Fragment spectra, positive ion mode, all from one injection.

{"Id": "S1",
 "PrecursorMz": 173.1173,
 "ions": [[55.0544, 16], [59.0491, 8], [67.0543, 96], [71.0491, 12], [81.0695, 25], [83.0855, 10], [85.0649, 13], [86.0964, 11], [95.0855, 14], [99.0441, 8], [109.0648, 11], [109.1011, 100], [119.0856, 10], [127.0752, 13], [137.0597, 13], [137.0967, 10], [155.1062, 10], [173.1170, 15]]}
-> Mass differences fit H2O to 155.1062, C2H6O to 127.0752, CH2O2 + H2O to 109.1011. By mass alone: 127.0752 C7H11O2+, 109.1011 C8H13+, 95.0855 C7H11+, 85.0649 C5H9O+, 81.0695 C6H9+, 71.0491 C4H7O+, 67.0543 C5H7+, 55.0544 C4H7+. No formula scored well. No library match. Retention 163 s.

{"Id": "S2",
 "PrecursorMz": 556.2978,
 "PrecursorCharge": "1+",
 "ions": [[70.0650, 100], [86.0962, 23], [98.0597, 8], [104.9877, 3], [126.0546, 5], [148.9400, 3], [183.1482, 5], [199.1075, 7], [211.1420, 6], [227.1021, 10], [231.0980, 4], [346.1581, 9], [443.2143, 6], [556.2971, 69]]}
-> By mass alone: 98.0597 C5H8NO+, 86.0962 C5H12N+, 70.0650 C4H8N+. Commonly read as 86.0962 (leucine or isoleucine immonium), 70.0650 (proline immonium), though other structures fit. No formula scored well. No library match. Retention 201 s.

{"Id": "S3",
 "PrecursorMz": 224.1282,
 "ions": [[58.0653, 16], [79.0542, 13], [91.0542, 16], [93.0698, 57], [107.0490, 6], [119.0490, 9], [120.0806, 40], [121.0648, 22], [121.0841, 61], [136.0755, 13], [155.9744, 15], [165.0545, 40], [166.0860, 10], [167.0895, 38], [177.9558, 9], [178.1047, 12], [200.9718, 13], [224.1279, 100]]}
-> Mass differences fit C3H9N to 165.0545. Main product ions: 165.0545 C9H9O3+, 93.0698 C7H9+. Best ion formula, uncertain: C12H18NO3+. Retention 188 s.

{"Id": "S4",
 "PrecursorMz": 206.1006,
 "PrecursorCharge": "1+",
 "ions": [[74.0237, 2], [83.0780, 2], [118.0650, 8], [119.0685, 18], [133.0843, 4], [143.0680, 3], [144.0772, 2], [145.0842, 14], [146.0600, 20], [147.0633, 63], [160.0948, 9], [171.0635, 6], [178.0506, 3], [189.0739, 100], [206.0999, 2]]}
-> Probably not a sample metabolite as such: magnesium adduct ion, MgC8H17NO2Na+. Retention 131 s.

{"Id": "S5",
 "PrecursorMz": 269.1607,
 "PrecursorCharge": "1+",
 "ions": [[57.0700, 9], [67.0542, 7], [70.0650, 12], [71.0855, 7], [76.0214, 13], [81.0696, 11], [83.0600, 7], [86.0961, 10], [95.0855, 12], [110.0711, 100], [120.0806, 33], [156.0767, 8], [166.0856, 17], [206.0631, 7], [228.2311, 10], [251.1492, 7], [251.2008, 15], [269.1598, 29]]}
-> Fragment formulas: 166.0856 C9H12NO2+, 120.0806 C8H10N+, 110.0711 C5H8N3+. Likely Histidinyl-Isoleucine, CCC(C)C(NC(=O)C(N)Cc1c[nH]cn1)C(=O)O or a close isomer (C12H20N4O3, [M+H]+). Class: Carboxylic acids and derivatives. Retention 203 s.
Candidates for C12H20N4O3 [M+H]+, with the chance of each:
- Histidinyl-Isoleucine, CCC(C)C(NC(=O)C(N)Cc1c[nH]cn1)C(=O)O (31%)
- Histidinyl-Leucine, CC(C)CC(NC(=O)C(N)Cc1c[nH]cn1)C(=O)O (15%)
- none of these (54%)

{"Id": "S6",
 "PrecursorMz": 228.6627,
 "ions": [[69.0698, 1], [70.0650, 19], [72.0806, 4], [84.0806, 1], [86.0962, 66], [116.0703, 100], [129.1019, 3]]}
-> No formula scored well. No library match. Retention 196 s.

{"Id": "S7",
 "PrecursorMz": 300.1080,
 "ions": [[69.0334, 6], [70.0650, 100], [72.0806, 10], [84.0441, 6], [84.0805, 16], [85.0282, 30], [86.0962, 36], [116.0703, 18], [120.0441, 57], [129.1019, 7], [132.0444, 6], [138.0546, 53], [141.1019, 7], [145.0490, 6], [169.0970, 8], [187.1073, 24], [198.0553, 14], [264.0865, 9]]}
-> Mass differences fit C6H10O5 to 138.0546, C6H12O6 to 120.0441. By mass alone: 169.0970 C8H13N2O2+, 138.0546 C7H8NO2+, 116.0703 C5H10NO2+, 86.0962 C5H12N+, 85.0282 C4H5O2+, 84.0805 C5H10N+, 72.0806 C4H10N+, 70.0650 C4H8N+. Commonly read as 86.0962 (leucine or isoleucine immonium), 84.0805 (lysine or pipecolate immonium), 70.0650 (proline immonium), though other structures fit. Tentative formulas, best first: C13H18NO7+ (score 0.26, explains 74%). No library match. Retention 215 s.

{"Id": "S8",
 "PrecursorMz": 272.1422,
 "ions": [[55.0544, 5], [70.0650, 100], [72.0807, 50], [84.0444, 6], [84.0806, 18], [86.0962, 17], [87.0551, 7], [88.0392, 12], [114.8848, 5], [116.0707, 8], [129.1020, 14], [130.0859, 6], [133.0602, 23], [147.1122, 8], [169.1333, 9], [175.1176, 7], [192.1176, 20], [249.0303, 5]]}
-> By mass alone: 169.1333 C9H17N2O+, 129.1020 C6H13N2O+, 116.0707 C5H10NO2+, 88.0392 C3H6NO2+, 86.0962 C5H12N+, 84.0806 C5H10N+, 72.0807 C4H10N+, 70.0650 C4H8N+. Commonly read as 86.0962 (leucine or isoleucine immonium), 84.0806 (lysine or pipecolate immonium), 70.0650 (proline immonium), though other structures fit. Tentative formulas, best first: C12H22N3O2S+ (score 0.35, explains 81%). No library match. Retention 191 s.

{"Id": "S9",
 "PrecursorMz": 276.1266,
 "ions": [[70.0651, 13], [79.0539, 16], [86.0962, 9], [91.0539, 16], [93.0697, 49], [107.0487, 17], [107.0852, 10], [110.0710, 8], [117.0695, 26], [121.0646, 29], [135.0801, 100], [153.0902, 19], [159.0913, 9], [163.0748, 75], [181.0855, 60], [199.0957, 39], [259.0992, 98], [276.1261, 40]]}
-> Mass differences fit NH3 to 259.0992. Fragments: 259.0992 C12H19O4S+, 199.0957 C10H15O4+, 181.0855 C10H13O3+, 163.0748 C10H11O2+, 135.0801 C9H11O+, 93.0697 C7H9+. Ion C12H22NO4S+, likely [M+NH4]+ of C12H18O4S; structure open. Retention 222 s.

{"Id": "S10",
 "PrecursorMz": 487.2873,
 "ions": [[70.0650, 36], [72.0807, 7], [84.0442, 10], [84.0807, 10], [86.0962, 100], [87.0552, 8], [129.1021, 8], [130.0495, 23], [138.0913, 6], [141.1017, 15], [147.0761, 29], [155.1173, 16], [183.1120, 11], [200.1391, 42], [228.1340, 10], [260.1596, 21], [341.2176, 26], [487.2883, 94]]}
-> By mass alone: 155.1173 C8H15N2O+, 147.0761 C5H11N2O3+, 141.1017 C7H13N2O+, 130.0495 C5H8NO3+, 86.0962 C5H12N+, 84.0807 C5H10N+, 84.0442 C4H6NO+, 70.0650 C4H8N+. Commonly read as 86.0962 (leucine or isoleucine immonium), 70.0650 (proline immonium), though other structures fit. Tentative formulas, best first: C21H39N6O7+ (score 0.38, explains 97%). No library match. Retention 228 s.

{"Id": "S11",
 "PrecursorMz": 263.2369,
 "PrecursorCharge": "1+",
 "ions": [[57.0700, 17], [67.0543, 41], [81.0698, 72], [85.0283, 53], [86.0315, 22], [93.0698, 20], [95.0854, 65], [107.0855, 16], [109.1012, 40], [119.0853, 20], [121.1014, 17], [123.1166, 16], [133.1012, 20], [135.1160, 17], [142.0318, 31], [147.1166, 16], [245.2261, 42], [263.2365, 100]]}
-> Mass differences fit H2O to 245.2261. By mass alone: 133.1012 C10H13+, 121.1014 C9H13+, 119.0853 C9H11+, 109.1012 C8H13+, 95.0854 C7H11+, 93.0698 C7H9+, 81.0698 C6H9+, 67.0543 C5H7+. No formula scored well. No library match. Retention 77 s.

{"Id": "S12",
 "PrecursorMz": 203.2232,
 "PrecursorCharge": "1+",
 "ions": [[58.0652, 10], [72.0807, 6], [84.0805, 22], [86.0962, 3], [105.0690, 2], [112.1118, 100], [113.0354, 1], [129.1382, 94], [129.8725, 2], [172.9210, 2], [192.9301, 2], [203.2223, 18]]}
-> Fragment formulas: 129.1382 C7H17N2+, 84.0805 C5H10N+. Ion formula C10H27N4+; adduct and structure open. Class: Organonitrogen compounds. Retention 215 s.

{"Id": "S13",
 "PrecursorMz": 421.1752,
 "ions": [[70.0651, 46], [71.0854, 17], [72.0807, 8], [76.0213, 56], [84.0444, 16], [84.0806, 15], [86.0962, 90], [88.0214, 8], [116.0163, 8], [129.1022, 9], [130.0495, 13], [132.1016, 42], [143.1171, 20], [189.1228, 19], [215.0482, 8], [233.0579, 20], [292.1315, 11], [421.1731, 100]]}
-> Mass differences fit C5H7NO3 to 292.1315. By mass alone: 143.1171 C7H15N2O+, 132.1016 C6H14NO2+, 130.0495 C5H8NO3+, 86.0962 C5H12N+, 84.0806 C5H10N+, 84.0444 C4H6NO+, 71.0854 C5H11+, 70.0651 C4H8N+. Commonly read as 86.0962 (leucine or isoleucine immonium), 84.0806 (lysine or pipecolate immonium), 84.0444 (glutamate or glutamine fragment), though other structures fit. Tentative formulas, best first: C16H29N4O7S+ (score 0.17, explains 100%). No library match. Retention 218 s.

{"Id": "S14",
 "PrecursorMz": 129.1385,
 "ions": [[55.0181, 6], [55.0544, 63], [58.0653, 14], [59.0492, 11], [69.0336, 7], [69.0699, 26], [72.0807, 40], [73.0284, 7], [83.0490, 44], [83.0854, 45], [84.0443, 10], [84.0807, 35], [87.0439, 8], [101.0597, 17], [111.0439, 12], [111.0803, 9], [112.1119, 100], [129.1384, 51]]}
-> Mass differences fit NH3 to 112.1119, C2H7N to 84.0807. Peaks explained: 112.1119 C7H14N+, 83.0854 C6H11+, 55.0544 C4H7+. Ion C7H17N2+, likely [M+H]+ of C7H16N2; structure open. Retention 102 s.

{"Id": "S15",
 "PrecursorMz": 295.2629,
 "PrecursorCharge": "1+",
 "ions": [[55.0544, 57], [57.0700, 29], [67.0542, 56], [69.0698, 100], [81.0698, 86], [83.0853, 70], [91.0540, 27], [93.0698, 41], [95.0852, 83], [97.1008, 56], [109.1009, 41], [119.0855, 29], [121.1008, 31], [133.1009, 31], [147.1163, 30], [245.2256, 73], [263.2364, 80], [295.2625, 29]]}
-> Mass differences fit CH4O to 263.2364. Main product ions: 81.0698 C6H9+, 69.0698 C5H9+. Tentatively the lipid FA 18:1;O methyl ester (C19H36O3, [M+H-H2O]+). Retention 138 s.

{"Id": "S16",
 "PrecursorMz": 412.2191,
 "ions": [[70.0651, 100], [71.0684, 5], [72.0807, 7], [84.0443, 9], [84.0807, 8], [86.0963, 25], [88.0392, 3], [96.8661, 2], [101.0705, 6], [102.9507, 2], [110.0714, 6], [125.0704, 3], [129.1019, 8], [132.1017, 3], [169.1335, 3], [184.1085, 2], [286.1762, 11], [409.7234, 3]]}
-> By mass alone: 129.1019 C6H13N2O+, 110.0714 C5H8N3+, 101.0705 C4H9N2O+, 86.0963 C5H12N+, 84.0807 C5H10N+, 84.0443 C4H6NO+, 72.0807 C4H10N+, 70.0651 C4H8N+. Commonly read as 86.0963 (leucine or isoleucine immonium), 70.0651 (proline immonium), though other structures fit. Tentative formulas, best first: C18H30N5O6+ (score 0.13, explains 86%). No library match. Retention 227 s.

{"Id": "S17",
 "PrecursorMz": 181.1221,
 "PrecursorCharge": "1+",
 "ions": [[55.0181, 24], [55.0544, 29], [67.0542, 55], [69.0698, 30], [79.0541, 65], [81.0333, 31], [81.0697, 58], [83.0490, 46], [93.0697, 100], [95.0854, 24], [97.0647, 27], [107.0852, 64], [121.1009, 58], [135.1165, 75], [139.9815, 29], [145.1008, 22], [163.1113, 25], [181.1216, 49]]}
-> Mass differences fit H2O to 163.1113, 2 H2O to 145.1008, CH2O2 to 135.1165, C2H4O2 to 121.1009. By mass alone: 135.1165 C10H15+, 121.1009 C9H13+, 107.0852 C8H11+, 93.0697 C7H9+, 83.0490 C5H7O+, 81.0697 C6H9+, 79.0541 C6H7+, 67.0542 C5H7+. No formula scored well. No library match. Retention 87 s.

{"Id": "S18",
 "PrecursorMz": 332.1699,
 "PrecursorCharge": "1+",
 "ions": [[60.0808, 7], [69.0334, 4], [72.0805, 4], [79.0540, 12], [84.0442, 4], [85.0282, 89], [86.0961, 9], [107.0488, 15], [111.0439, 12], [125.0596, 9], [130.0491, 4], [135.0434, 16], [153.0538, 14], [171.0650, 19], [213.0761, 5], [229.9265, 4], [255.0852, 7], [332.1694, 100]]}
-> Assigned ions: 171.0650 C8H11O4+, 153.0538 C8H9O3+, 135.0434 C8H7O2+, 111.0439 C6H7O2+, 107.0488 C7H7O+, 85.0282 C4H5O2+. Likely the lipid CAR 8:2;O3 (C15H25NO7, [M+H]+). Retention 89 s.

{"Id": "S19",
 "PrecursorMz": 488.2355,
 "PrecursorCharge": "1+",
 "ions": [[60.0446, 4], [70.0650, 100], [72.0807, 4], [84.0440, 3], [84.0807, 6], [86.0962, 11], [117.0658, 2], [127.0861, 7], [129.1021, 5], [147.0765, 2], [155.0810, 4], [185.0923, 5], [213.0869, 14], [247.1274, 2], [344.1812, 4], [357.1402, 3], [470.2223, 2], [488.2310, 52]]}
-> By mass alone: 127.0861 C6H11N2O+, 86.0962 C5H12N+, 84.0807 C5H10N+, 70.0650 C4H8N+. Commonly read as 70.0650 (proline immonium), though other structures fit. Tentative formulas, best first: C20H34N5O9+ (score 0.15, explains 90%); C23H35N3NaO7+ (score 0.11, explains 91%). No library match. Retention 218 s.

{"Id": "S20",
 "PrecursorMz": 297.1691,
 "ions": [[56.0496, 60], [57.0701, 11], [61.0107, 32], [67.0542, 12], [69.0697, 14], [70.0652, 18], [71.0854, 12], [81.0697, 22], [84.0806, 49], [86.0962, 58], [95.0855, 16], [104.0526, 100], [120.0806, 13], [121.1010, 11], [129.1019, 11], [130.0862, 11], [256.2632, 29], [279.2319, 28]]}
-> By mass alone: 120.0806 C8H10N+, 95.0855 C7H11+, 86.0962 C5H12N+, 84.0806 C5H10N+, 81.0697 C6H9+, 70.0652 C4H8N+, 69.0697 C5H9+, 56.0496 C3H6N+. Commonly read as 86.0962 (leucine or isoleucine immonium), 84.0806 (lysine or pipecolate immonium), 70.0652 (proline immonium), though other structures fit. No formula scored well. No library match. Retention 229 s.

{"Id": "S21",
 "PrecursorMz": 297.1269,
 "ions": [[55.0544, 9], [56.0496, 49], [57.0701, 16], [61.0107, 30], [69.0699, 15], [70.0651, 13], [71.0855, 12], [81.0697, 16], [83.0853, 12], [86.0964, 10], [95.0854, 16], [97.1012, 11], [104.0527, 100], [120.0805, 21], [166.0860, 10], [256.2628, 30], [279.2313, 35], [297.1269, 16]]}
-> Main product ions: 120.0805 C8H10N+, 104.0527 C4H10NS+, 61.0107 C2H5S+, 56.0496 C3H6N+. Ion C14H21N2O3S+, likely [M+H]+ of C14H20N2O3S; structure open. Class: Carboxylic acids and derivatives. Retention 232 s.

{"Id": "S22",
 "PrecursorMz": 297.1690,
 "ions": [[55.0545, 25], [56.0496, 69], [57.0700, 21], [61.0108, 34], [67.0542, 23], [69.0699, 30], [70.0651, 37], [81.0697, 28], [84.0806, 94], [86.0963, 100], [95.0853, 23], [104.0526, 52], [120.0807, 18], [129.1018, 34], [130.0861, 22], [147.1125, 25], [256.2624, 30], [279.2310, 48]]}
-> By mass alone: 129.1018 C6H13N2O+, 86.0963 C5H12N+, 84.0806 C5H10N+, 81.0697 C6H9+, 70.0651 C4H8N+, 69.0699 C5H9+, 56.0496 C3H6N+, 55.0545 C4H7+. Commonly read as 86.0963 (leucine or isoleucine immonium), 84.0806 (lysine or pipecolate immonium), 70.0651 (proline immonium), though other structures fit. No formula scored well. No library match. Retention 207 s.

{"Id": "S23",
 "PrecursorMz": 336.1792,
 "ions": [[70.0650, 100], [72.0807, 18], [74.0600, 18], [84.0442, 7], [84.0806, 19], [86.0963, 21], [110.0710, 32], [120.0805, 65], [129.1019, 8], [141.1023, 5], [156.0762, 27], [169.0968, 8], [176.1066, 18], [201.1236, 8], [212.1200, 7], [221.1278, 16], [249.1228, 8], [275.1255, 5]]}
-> By mass alone: 156.0762 C6H10N3O2+, 120.0805 C8H10N+, 110.0710 C5H8N3+, 86.0963 C5H12N+, 84.0806 C5H10N+, 74.0600 C3H8NO+, 72.0807 C4H10N+, 70.0650 C4H8N+. Commonly read as 120.0805 (phenylalanine immonium), 110.0710 (histidine immonium), 86.0963 (leucine or isoleucine immonium), though other structures fit. No formula scored well. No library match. Retention 216 s.

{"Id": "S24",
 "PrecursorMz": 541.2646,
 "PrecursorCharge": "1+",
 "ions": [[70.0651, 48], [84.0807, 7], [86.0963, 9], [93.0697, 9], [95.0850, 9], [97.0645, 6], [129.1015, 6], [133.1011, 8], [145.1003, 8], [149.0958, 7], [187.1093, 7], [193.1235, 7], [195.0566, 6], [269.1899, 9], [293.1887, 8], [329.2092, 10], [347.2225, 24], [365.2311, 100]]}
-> Mass differences fit C6H8O6 to 365.2311. By mass alone: 149.0958 C10H13O+, 145.1003 C11H13+, 133.1011 C10H13+, 95.0850 C7H11+, 93.0697 C7H9+, 86.0963 C5H12N+, 84.0807 C5H10N+, 70.0651 C4H8N+. Commonly read as 70.0651 (proline immonium), though other structures fit. No formula scored well. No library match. Retention 223 s.

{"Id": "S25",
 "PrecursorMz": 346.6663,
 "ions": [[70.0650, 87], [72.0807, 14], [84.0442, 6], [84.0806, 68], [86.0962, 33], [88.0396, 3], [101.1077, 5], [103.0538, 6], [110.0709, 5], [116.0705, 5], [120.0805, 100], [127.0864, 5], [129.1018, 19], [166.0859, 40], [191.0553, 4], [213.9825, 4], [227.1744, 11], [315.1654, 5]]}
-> By mass alone: 129.1018 C6H13N2O+, 120.0805 C8H10N+, 103.0538 C8H7+, 86.0962 C5H12N+, 84.0806 C5H10N+, 84.0442 C4H6NO+, 72.0807 C4H10N+, 70.0650 C4H8N+. Commonly read as 120.0805 (phenylalanine immonium), 86.0962 (leucine or isoleucine immonium), 84.0806 (lysine or pipecolate immonium), though other structures fit. No formula scored well. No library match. Retention 210 s.

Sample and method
Organism or sample type: Mus musculus
Mass spectrometer: Q Exactive
Study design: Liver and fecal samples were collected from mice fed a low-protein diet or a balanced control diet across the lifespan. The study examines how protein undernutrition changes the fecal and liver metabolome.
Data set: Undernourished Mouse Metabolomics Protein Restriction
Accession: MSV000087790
